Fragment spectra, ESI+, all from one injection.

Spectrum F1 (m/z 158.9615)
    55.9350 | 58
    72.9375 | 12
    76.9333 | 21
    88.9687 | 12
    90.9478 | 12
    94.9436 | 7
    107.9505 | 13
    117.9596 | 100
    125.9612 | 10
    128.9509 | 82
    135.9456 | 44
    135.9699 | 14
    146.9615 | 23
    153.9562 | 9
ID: Reads as inorganic or metal-containing ion. RT = 6.7 min

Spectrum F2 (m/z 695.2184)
    81.0337 | 7 C5H5O+
    85.0286 | 27 C4H5O2+
    97.0287 | 10 C5H5O2+
    127.0394 | 12 C6H7O3+
    135.0442 | 100 C8H7O2+
    145.0498 | 9 C6H9O4+
    151.0394 | 18 C8H7O3+
    173.0601 | 34 C11H9O2+
    185.0600 | 51 C12H9O2+
    203.0703 | 33 C12H11O3+
    215.0706 | 12 C13H11O3+
    233.0812 | 23 C13H13O4+
    335.0923 | 10 C20H15O5+
    353.1036 | 9
ID: Tentatively OCC1OC(OC2C(O)C(CO)OC(Oc3cc4c(cc3C3OCC5C(c6ccc7c(c6)OCO7)OCC35)OCO4)C2O)C(O)C(O)C1O or a related isomer (C32H38O17, [M+H]+). RT = 6.8 min.
Ranked candidates for C32H38O17 [M+H]+: 20% Neocuscutoside C, OCC1OC(OCC2OC(Oc3cc4c(cc3C3OCC5C(c6ccc7c(c6)OCO7)OCC35)OCO4)C(O)C(O)C2O)C(O)C(O)C1O; 16% Sesaminol glucosyl-(1->2)-glucoside, OCC1OC(OC2C(Oc3cc4c(cc3C3OCC5C(c6ccc7c(c6)OCO7)OCC35)OCO4)OC(CO)C(O)C2O)C(O)C(O)C1O; 7% OCC1OC(OC2C(CO)OC(Oc3cc4c(cc3C3OCC5C(c6ccc7c(c6)OCO7)OCC35)OCO4)C(O)C2O)C(O)C(O)C1O; 4% OCC1OC(OC2C(O)C(CO)OC(Oc3cc4c(cc3C3OCC5C(c6ccc7c(c6)OCO7)OCC35)OCO4)C2O)C(O)C(O)C1O; 53% none of these

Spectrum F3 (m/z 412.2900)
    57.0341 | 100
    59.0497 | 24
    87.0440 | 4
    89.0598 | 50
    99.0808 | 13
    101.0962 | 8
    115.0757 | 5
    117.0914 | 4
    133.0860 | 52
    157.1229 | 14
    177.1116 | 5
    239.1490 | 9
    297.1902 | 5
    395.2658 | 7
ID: By mass alone: 157.1229 C9H17O2+, 133.0860 C6H13O3+, 101.0962 C6H13O+, 99.0808 C6H11O+, 89.0598 C4H9O2+, 59.0497 C3H7O+. RT = 6.8 min

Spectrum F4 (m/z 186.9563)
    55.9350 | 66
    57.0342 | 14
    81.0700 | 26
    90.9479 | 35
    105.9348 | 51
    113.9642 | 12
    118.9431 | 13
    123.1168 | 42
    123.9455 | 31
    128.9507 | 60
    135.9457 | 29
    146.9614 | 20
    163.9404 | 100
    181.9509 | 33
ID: Reads as inorganic or metal-containing ion. RT = 6.9 min

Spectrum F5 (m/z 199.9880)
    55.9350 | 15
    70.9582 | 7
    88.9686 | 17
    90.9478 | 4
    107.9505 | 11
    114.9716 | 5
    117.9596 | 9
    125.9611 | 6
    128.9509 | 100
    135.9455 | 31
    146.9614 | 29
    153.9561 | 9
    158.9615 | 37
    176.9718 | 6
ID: Reads as inorganic or metal-containing ion. RT = 6.9 min

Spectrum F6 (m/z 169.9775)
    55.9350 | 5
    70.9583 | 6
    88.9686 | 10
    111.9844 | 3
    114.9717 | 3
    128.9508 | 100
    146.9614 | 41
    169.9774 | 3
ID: Reads as inorganic or metal-containing ion. RT = 6.9 min

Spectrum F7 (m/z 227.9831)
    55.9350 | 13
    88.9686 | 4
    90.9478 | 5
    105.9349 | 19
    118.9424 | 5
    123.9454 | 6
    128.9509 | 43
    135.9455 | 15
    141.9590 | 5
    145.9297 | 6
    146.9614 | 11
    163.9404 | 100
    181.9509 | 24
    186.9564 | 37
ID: Reads as inorganic or metal-containing ion. RT = 6.9 min

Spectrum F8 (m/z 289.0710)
    111.0078 | 3 C5H3O3+ loss of C10H10O3
    123.0443 | 2
    135.0443 | 3 C8H7O2+ loss of C7H6O4
    145.0286 | 5 C9H5O2+ loss of C6H8O4
    153.0184 | 54 C7H5O4+ loss of C8H8O2
    163.0391 | 67 C9H7O3+ loss of C6H6O3
    171.0290 | 4 C7H7O5+ loss of C8H6O
    179.0340 | 7 C9H7O4+ loss of C6H6O2
    187.0388 | 3
    205.0499 | 2
    271.0597 | 3 C15H11O5+ loss of H2O
    289.0709 | 100 C15H13O6+ (precursor)
ID: [M+H]+ of C15H12O6; probably Eriodictyol, O=C1CC(c2ccc(O)c(O)c2)Oc2cc(O)cc(O)c21 or a near isomer. RT = 7.0 min.
Ranked candidates for C15H12O6 [M+H]+: 47% Eriodictyol, O=C1CC(c2ccc(O)c(O)c2)Oc2cc(O)cc(O)c21; 22% 2',3,4,4',6'-pentahydroxychalcone, O=C(C=Cc1ccc(O)c(O)c1)c1c(O)cc(O)cc1O; 31% none of these

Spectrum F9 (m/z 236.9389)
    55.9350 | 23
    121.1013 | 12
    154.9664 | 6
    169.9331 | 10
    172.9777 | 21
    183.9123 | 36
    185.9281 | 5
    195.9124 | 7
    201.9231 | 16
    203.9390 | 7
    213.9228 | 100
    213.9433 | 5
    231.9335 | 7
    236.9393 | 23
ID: Reads as inorganic or metal-containing ion. RT = 7.0 min

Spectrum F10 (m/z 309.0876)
    81.0702 | 2
    206.0839 | 3
    235.0868 | 2
    263.0818 | 82 C16H11N2O2+ loss of CH2O2
    273.1849 | 6
    281.0923 | 39 C16H13N2O3+ loss of CO
    291.1952 | 5
    309.0872 | 100 C17H13N2O4+ (precursor)
ID: [M+H]+ of C17H12N2O4, probably Flazin, O=C(O)c1cc2c([nH]c3ccccc32)c(-c2ccc(CO)o2)n1. RT = 7.1 min.
Ranked candidates for C17H12N2O4 [M+H]+: 76% Flazin, O=C(O)c1cc2c([nH]c3ccccc32)c(-c2ccc(CO)o2)n1; 24% none of these

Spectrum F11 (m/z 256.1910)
    62.0605 | 74 C2H8NO+ loss of C12H18O2
    67.0547 | 6 C5H7+ loss of C9H19NO3
    79.0545 | 3
    81.0701 | 6 C6H9+ loss of C8H17NO3
    83.0856 | 3
    93.0700 | 7 C7H9+ loss of C7H17NO3
    107.0859 | 4
    135.1171 | 3
    149.1327 | 4 C11H17+ loss of C3H9NO3
    159.1172 | 3
    167.0857 | 13
    238.1804 | 100 C14H24NO2+ loss of H2O
    239.1642 | 12 C14H23O3+ loss of NH3
    256.1918 | 7 C14H26NO3+ (precursor)
ID: Tentatively the lipid NAE 12:2;O (C14H25NO3, [M+H]+). RT = 7.1 min

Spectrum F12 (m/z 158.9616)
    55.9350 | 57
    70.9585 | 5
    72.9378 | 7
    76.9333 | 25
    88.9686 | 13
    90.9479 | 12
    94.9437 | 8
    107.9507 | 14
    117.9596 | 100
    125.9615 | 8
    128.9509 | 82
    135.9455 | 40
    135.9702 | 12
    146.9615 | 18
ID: Reads as inorganic or metal-containing ion. RT = 7.2 min

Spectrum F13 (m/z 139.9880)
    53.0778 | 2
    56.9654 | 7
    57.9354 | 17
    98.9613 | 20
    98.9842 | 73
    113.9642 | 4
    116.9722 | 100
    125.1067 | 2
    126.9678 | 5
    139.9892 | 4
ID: Reads as inorganic or metal-containing ion. RT = 7.2 min

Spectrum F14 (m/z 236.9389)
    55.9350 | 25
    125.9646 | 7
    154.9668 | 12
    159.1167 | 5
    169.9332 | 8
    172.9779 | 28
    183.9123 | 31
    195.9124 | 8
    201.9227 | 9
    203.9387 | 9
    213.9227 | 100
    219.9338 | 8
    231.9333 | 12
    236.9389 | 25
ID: Reads as inorganic or metal-containing ion. RT = 7.4 min

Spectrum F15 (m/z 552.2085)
    81.0338 | 4 C5H5O+
    85.0286 | 8 C4H5O2+
    127.0391 | 3
    135.0441 | 100 C8H7O2+
    145.0494 | 3
    173.0599 | 17 C11H9O2+
    185.0600 | 4
    187.0754 | 3
    203.0703 | 25 C12H11O3+
    215.0706 | 13 C13H11O3+
    233.0812 | 19 C13H13O4+
ID: Tentatively COc1cc(OC2OCC3C(c4ccc5c(c4)OCO5)OCC23)ccc1OC1OC(CO)C(O)C(O)C1O or a related isomer (C26H30O12, [M+NH4]+). RT = 7.5 min.
Ranked candidates for C26H30O12 [M+NH4]+: 56% COc1cc(OC2OCC3C(c4ccc5c(c4)OCO5)OCC23)ccc1OC1OC(CO)C(O)C(O)C1O; 44% none of these

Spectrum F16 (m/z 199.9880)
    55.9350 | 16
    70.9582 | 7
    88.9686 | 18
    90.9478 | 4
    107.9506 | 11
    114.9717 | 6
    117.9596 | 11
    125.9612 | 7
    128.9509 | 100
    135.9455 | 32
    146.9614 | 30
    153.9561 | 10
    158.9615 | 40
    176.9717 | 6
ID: Reads as inorganic or metal-containing ion. RT = 7.5 min

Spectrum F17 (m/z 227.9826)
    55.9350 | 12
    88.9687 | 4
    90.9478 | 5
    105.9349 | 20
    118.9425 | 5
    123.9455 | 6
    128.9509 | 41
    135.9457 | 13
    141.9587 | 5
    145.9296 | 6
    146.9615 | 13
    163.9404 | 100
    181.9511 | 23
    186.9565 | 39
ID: Reads as inorganic or metal-containing ion. RT = 7.6 min

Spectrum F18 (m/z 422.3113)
    67.0547 | 22 C5H7+
    81.0701 | 20 C6H9+
    93.0702 | 15 C7H9+
    107.0855 | 12 C8H11+
    109.1016 | 15 C8H13+
    149.1326 | 25 C11H17+
    159.1172 | 23 C12H15+
    173.1176 | 14 C9H17O3+
    177.1279 | 21 C12H17O+
    195.1387 | 13 C12H19O2+
    229.1440 | 41 C12H21O4+ loss of C9H23NO3
    269.1752 | 100
    277.2166 | 17 C18H29O2+ loss of C3H15NO5
    351.2535 | 23 C21H35O4+ loss of H9NO3
ID: The ion is C21H44NO7+. Likely class: Fatty Acyls. RT = 7.7 min

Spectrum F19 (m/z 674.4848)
    81.0702 | 18 C6H9+
    93.0703 | 10 C7H9+
    107.0858 | 17 C8H11+
    121.1019 | 9 C9H13+
    133.1016 | 10 C10H13+
    149.1329 | 19 C11H17+
    155.1066 | 16 C9H15O2+
    159.1175 | 14 C12H15+
    173.1173 | 17 C9H17O3+
    189.1126 | 10 C9H17O4+
    195.1383 | 82 C12H19O2+
    213.1487 | 63 C12H21O3+
    275.2009 | 100 C18H27O2+
    293.2114 | 35 C18H29O3+
ID: Likely formula C36H64O10 ([M+NH4]+, ion C36H68NO10+). RT = 7.8 min

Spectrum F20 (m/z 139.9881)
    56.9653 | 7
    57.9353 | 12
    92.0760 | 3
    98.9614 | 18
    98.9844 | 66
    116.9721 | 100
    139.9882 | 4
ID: Reads as inorganic or metal-containing ion. RT = 8.0 min

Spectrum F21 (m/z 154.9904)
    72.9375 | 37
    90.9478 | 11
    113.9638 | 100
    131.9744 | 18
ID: Reads as inorganic or metal-containing ion. RT = 8.0 min

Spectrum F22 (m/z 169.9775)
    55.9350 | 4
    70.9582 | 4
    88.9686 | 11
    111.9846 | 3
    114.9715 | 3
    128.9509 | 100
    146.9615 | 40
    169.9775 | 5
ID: Reads as inorganic or metal-containing ion. RT = 8.0 min

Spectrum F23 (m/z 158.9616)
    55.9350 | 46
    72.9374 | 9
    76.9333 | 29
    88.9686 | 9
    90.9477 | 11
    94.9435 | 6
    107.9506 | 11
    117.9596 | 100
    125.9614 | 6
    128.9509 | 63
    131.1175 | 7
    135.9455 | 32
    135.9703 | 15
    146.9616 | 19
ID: Reads as inorganic or metal-containing ion. RT = 8.0 min

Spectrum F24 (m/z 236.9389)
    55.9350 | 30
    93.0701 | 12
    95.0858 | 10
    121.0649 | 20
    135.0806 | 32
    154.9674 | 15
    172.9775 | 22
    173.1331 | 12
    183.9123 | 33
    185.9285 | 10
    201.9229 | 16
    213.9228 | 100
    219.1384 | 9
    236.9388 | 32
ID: Reads as inorganic or metal-containing ion. RT = 8.0 min

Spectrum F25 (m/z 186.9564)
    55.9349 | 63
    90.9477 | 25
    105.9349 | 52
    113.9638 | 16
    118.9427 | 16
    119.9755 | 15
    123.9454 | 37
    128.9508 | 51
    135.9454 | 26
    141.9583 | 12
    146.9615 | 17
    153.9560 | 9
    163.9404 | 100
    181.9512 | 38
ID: Reads as inorganic or metal-containing ion. RT = 8.0 min

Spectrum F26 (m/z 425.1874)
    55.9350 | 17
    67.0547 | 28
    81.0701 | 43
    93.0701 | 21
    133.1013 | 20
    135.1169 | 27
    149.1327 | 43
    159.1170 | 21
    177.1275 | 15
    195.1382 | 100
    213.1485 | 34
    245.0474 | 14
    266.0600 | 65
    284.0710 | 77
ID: By mass alone: 159.1170 C12H15+, 149.1327 C11H17+, 135.1169 C10H15+, 133.1013 C10H13+, 93.0701 C7H9+, 81.0701 C6H9+, 67.0547 C5H7+. Candidate ion formulas, none certain: C27H25N2O3+ 0.12. RT = 8.1 min

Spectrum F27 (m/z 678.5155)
    67.0547 | 12 C5H7+
    81.0701 | 18 C6H9+
    93.0700 | 11 C7H9+
    135.1169 | 12 C10H15+
    149.1327 | 29 C11H17+
    155.1069 | 26 C9H15O2+
    159.1171 | 13 C12H15+
    173.1175 | 41 C9H17O3+
    177.1276 | 12 C12H17O+
    189.1124 | 13 C9H17O4+
    195.1382 | 100 C12H19O2+
    213.1487 | 70 C12H21O3+
    277.2166 | 42 C18H29O2+
    295.2272 | 37 C18H31O3+
ID: Likely formula C36H68O10 ([M+NH4]+, ion C36H72NO10+). RT = 8.2 min

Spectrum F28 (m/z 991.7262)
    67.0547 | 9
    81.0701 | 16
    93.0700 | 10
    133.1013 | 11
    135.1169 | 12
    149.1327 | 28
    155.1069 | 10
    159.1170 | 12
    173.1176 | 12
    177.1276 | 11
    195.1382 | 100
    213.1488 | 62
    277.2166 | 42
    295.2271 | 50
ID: By mass alone: 173.1176 C9H17O3+, 159.1170 C12H15+, 155.1069 C9H15O2+, 149.1327 C11H17+, 135.1169 C10H15+, 133.1013 C10H13+, 93.0700 C7H9+, 81.0701 C6H9+, 67.0547 C5H7+. RT = 8.2 min

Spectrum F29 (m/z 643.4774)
    67.0546 | 22 C5H7+
    81.0701 | 32 C6H9+
    93.0700 | 21 C7H9+
    95.0856 | 17 C7H11+
    133.1013 | 18 C10H13+
    135.1169 | 19 C10H15+
    149.1327 | 45 C11H17+
    151.1119 | 19 C10H15O+
    159.1170 | 17 C12H15+
    173.1176 | 14 C9H17O3+
    195.1381 | 100 C12H19O2+
    213.1487 | 46 C12H21O3+
    277.2165 | 74 C18H29O2+
    295.2271 | 58 C18H31O3+
ID: Best ion formula, uncertain: C36H67O9+. Another ion of the same compound would help confirm this. RT = 8.2 min

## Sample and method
Mass spectrometer: Q Exactive
This injection: extract: methanol-water 1:1; method: reverse phase C18, positive ESI, Q Exactive; material: Burger
Data set: Burger ingredients common human diet
